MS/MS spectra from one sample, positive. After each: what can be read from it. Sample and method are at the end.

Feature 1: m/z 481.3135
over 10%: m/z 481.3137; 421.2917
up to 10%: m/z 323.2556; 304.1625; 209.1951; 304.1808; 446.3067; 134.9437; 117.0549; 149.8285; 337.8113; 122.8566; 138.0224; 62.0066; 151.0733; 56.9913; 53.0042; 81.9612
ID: The ion is C25H46NaO7+. Another ion of the same compound would help confirm this. RT = 1461 s

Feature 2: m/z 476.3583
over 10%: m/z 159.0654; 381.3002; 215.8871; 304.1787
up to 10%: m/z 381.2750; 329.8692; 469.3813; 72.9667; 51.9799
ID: Best ion formula, uncertain: C25H50NO7+. RT = 1461 s.
Peaks:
  159.0654 = C7H11O4+
  381.3002 = C23H41O4+ (C2H9NO3 lost)

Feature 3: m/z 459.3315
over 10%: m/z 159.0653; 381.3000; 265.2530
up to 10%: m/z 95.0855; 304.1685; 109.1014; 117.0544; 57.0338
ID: Best ion formula, uncertain: C25H47O7+. RT = 1463 s.
Peaks:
  57.0338 = C3H5O+
  95.0855 = C7H11+
  109.1014 = C8H13+
  117.0544 = C5H9O3+
  159.0653 = C7H11O4+
  265.2530 = C18H33O+
  381.3000 = C23H41O4+ (C2H6O3 lost)

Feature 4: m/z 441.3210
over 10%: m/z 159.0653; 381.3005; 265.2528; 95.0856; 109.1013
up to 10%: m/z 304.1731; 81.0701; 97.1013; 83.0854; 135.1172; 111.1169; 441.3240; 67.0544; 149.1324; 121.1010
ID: C25H45O6+; most likely C25H44O6 as [M+H]+. No structure assigned. Class: Glycerolipids. RT = 1464 s.
Peaks:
  67.0544 = C5H7+
  81.0701 = C6H9+
  83.0854 = C6H11+
  95.0856 = C7H11+
  97.1013 = C7H13+
  109.1013 = C8H13+
  111.1169 = C8H15+
  121.1010 = C9H13+
  135.1172 = C10H15+
  149.1324 = C11H17+
  159.0653 = C7H11O4+
  265.2528 = C18H33O+
  381.3005 = C23H41O4+ (C2H4O2 lost)
  441.3240 = precursor

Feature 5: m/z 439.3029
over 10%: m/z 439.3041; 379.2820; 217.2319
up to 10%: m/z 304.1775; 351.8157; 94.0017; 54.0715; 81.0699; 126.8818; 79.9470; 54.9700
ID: Losses from the precursor: C2H4O2 to 379.2820. Small ions: 81.0699 C6H9+. RT = 1465 s

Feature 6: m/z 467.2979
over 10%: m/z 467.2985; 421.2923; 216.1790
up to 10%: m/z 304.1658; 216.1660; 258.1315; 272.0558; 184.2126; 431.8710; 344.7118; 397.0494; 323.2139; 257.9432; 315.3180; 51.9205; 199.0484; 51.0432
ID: Best ion formula, uncertain: C24H44NaO7+. A better scan would help confirm this. RT = 1465 s.
Peaks:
  421.2923 = C23H42NaO5+ (CH2O2 lost)
  467.2985 = precursor

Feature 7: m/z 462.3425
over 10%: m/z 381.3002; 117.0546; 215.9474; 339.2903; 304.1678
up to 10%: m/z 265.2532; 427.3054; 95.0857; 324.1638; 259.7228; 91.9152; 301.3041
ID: C24H48NO7+; most likely C24H44O7 as [M+NH4]+. No structure assigned. RT = 1469 s.
Peaks:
  95.0857 = C7H11+
  117.0546 = C5H9O3+
  265.2532 = C18H33O+
  339.2903 = C21H39O3+
  381.3002 = C23H41O4+ (CH7NO3 lost)
  427.3054 = C24H43O6+ (H2O + NH3 lost)

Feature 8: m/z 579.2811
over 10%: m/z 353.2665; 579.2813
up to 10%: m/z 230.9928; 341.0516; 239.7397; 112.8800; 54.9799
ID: Probably SQMG 16:0, C25H48O11S, as [M+Na]+. RT = 1471 s.
Peaks:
  54.9799 = NaO2+
  341.0516 = C9H18NaO10S+
  353.2665 = C19H38NaO4+
  579.2813 = precursor

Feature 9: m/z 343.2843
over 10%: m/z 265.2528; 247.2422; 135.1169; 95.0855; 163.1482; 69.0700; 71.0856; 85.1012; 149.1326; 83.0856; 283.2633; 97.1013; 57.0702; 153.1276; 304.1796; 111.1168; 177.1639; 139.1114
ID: Tentatively 9-acetyloxyoctadecanoic acid, CCCCCCCCCC(CCCCCCCC(=O)O)OC(C)=O or a related isomer (C20H38O4, [M+H]+). Class: Fatty Acyls. RT = 1477 s.
Peaks:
  57.0702 = C4H9+
  69.0700 = C5H9+
  71.0856 = C5H11+
  83.0856 = C6H11+
  85.1012 = C6H13+
  95.0855 = C7H11+
  97.1013 = C7H13+
  111.1168 = C8H15+
  135.1169 = C10H15+
  139.1114 = C9H15O+
  149.1326 = C11H17+
  153.1276 = C10H17O+
  163.1482 = C12H19+
  177.1639 = C13H21+
  247.2422 = C18H31+ (C2H8O4 lost)
  265.2528 = C18H33O+ (C2H6O3 lost)
  283.2633 = C18H35O2+ (C2H4O2 lost)
Candidates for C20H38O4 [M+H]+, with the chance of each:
  9-acetyloxyoctadecanoic acid, CCCCCCCCCC(CCCCCCCC(=O)O)OC(C)=O 9%
  12-acetyloxyoctadecanoic acid, CCCCCCC(CCCCCCCCCCC(=O)O)OC(C)=O 7%
  8-acetyloxyoctadecanoic acid, CCCCCCCCCCC(CCCCCCC(=O)O)OC(C)=O 5%
  10-acetyloxyoctadecanoic acid, CCCCCCCCC(CCCCCCCCC(=O)O)OC(C)=O 3%
  none of these 76%

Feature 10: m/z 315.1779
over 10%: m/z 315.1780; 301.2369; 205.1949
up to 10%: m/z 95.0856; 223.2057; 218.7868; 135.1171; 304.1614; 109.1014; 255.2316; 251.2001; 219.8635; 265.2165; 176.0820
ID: Small ions: 135.1171 C10H15+, 109.1014 C8H13+, 95.0856 C7H11+. RT = 1488 s

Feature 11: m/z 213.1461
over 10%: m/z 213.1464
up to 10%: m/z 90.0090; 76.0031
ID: The ion is C10H22NaO3+. Another ion of the same compound would help confirm this. RT = 1489 s

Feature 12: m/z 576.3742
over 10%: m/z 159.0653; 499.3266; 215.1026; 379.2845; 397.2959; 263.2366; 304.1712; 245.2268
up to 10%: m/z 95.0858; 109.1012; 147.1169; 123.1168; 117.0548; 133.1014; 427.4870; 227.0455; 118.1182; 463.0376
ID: Tentatively 2,3-diacetyloxypropyl 9,10-diacetyloxyoctadecanoate, CCCCCCCCC(OC(C)=O)C(CCCCCCCC(=O)OCC(COC(C)=O)OC(C)=O)OC(C)=O or a related isomer (C29H50O10, [M+NH4]+). RT = 1503 s.
Peaks:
  95.0858 = C7H11+
  109.1012 = C8H13+
  117.0548 = C5H9O3+
  123.1168 = C9H15+
  133.1014 = C10H13+
  147.1169 = C11H15+
  159.0653 = C7H11O4+
  245.2268 = C18H29+
  263.2366 = C18H31O+
  379.2845 = C23H39O4+
  397.2959 = C23H41O5+
  499.3266 = C27H47O8+ (C2H7NO2 lost)
Candidates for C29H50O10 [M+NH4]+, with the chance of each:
  2,3-diacetyloxypropyl 9,10-diacetyloxyoctadecanoate, CCCCCCCCC(OC(C)=O)C(CCCCCCCC(=O)OCC(COC(C)=O)OC(C)=O)OC(C)=O 30%
  1,3-diacetyloxypropan-2-yl 9,10-diacetyloxyoctadecanoate, CCCCCCCCC(OC(C)=O)C(CCCCCCCC(=O)OC(COC(C)=O)COC(C)=O)OC(C)=O 6%
  none of these 64%

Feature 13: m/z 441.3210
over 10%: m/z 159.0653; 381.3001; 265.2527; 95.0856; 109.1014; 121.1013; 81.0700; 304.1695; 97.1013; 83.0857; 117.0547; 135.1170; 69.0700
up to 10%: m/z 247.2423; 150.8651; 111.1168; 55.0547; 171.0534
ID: C25H45O6+; most likely C25H44O6 as [M+H]+. No structure assigned. Class: Glycerolipids. RT = 1507 s.
Peaks:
  55.0547 = C4H7+
  69.0700 = C5H9+
  81.0700 = C6H9+
  83.0857 = C6H11+
  95.0856 = C7H11+
  97.1013 = C7H13+
  109.1014 = C8H13+
  111.1168 = C8H15+
  117.0547 = C5H9O3+
  121.1013 = C9H13+
  135.1170 = C10H15+
  159.0653 = C7H11O4+
  247.2423 = C18H31+
  265.2527 = C18H33O+
  381.3001 = C23H41O4+ (C2H4O2 lost)

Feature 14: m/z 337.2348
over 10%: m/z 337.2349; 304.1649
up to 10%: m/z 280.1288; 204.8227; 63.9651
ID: Best ion formula, uncertain: C18H34NaO4+. Another ion of the same compound would help confirm this. RT = 1510 s

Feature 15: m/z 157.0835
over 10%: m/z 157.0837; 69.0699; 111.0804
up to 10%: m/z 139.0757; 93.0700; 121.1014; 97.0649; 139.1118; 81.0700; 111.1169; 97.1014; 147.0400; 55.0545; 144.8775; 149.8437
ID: C6H14NaO3+; most likely C6H14O3 as [M+Na]+. No structure assigned. RT = 1511 s

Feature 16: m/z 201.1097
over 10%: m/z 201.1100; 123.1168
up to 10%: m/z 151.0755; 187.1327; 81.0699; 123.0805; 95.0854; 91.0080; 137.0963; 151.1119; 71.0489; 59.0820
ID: Best ion formula, uncertain: C8H18NaO4+. This spectrum alone may not be enough to confirm it. RT = 1516 s

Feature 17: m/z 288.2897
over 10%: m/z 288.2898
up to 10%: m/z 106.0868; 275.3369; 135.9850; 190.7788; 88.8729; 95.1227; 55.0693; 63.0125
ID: The ion is C17H38NO2+. RT = 1518 s

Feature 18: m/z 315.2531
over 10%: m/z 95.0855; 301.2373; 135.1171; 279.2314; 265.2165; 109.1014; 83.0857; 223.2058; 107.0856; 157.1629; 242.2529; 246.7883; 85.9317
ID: C18H35O4+; most likely C18H34O4 as [M+H]+. No structure assigned. RT = 1522 s.
Peaks:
  83.0857 = C6H11+
  95.0855 = C7H11+
  107.0856 = C8H11+
  109.1014 = C8H13+
  135.1171 = C10H15+
  223.2058 = C15H27O+ (C3H8O3 lost)
  265.2165 = C17H29O2+ (CH6O2 lost)
  279.2314 = C18H31O2+ (2 H2O lost)
  301.2373 = C17H33O4+ (CH2 lost)
Candidates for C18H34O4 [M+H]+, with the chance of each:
  Octadecanedioic acid, O=C(O)CCCCCCCCCCCCCCCCC(=O)O 30%
  17-methoxy-17-oxoheptadecanoic acid, COC(=O)CCCCCCCCCCCCCCCC(=O)O 7%
  Dimethyl hexadecanedioate, COC(=O)CCCCCCCCCCCCCCC(=O)OC 5%
  CCCCC(CC)CC1(C)CC(CC)C(CC(=O)OC)OO1 4%
  none of these 54%

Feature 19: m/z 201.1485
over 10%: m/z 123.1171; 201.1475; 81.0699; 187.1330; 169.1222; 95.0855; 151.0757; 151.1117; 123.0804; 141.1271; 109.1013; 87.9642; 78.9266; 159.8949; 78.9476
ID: C11H21O3+; most likely C11H20O3 as [M+H]+. No structure assigned. RT = 1524 s.
Peaks:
  81.0699 = C6H9+
  95.0855 = C7H11+
  109.1013 = C8H13+ (C3H8O3 lost)
  123.0804 = C8H11O+ (C3H10O2 lost)
  123.1171 = C9H15+ (C2H6O3 lost)
  141.1271 = C9H17O+ (C2H4O2 lost)
  151.1117 = C10H15O+ (CH6O2 lost)
  169.1222 = C10H17O2+ (CH4O lost)
  187.1330 = C10H19O3+ (CH2 lost)
  201.1475 = precursor

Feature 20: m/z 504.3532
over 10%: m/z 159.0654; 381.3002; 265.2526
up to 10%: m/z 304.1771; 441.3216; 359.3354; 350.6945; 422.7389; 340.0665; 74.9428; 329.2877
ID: C26H50NO8+; most likely C26H46O8 as [M+NH4]+. No structure assigned. RT = 1534 s.
Peaks:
  159.0654 = C7H11O4+
  265.2526 = C18H33O+
  381.3002 = C23H41O4+
  441.3216 = C25H45O6+ (CH5NO2 lost)

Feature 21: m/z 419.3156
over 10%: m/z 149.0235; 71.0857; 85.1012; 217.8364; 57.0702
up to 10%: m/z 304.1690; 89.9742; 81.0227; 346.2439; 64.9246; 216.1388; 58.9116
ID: Formula candidates: C26H43O4+ (53% of fragment height). Top candidate: [M+H]+ of C26H42O4. Under C26H43O4+: main product ions: 149.0235 C8H5O3+, 85.1012 C6H13+, 71.0857 C5H11+, 57.0702 C4H9+. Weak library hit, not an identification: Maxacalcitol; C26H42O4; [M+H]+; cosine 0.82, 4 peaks. RT = 1535 s

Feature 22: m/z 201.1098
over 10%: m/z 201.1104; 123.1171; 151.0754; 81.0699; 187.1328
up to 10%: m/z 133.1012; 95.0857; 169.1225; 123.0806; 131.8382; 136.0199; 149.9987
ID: Best ion formula, uncertain: C8H18NaO4+. This spectrum alone may not be enough to confirm it. RT = 1538 s

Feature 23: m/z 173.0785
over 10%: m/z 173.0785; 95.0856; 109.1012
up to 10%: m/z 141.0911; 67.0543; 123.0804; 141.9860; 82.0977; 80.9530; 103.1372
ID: Best ion formula, uncertain: C6H14NaO4+. This spectrum alone may not be enough to confirm it. RT = 1543 s

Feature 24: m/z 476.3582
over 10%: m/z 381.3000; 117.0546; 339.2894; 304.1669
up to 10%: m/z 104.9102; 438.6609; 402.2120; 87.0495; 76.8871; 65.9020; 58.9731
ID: C25H50NO7+; most likely C25H46O7 as [M+NH4]+. No structure assigned. A better scan would help confirm this. RT = 1545 s.
Peaks:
  117.0546 = C5H9O3+
  339.2894 = C21H39O3+
  381.3000 = C23H41O4+ (C2H9NO3 lost)

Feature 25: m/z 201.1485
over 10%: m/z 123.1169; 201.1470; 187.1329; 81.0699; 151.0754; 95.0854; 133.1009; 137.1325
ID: C11H21O3+; most likely C11H20O3 as [M+H]+. No structure assigned. RT = 1546 s.
Peaks:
  81.0699 = C6H9+
  95.0854 = C7H11+
  123.1169 = C9H15+ (C2H6O3 lost)
  133.1009 = C10H13+ (CH8O3 lost)
  137.1325 = C10H17+ (CH2O2 + H2O lost)
  187.1329 = C10H19O3+ (CH2 lost)
  201.1470 = precursor

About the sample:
Listed for the study as a whole: Synechococcus, environmental samples
MS platform: Q Exactive HF
Preparation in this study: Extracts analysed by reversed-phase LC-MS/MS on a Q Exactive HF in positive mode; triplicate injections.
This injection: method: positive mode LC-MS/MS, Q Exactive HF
Project: DOM Interlab-LCMS 2021 - Lab24
Tags: InterLab Study, DOM
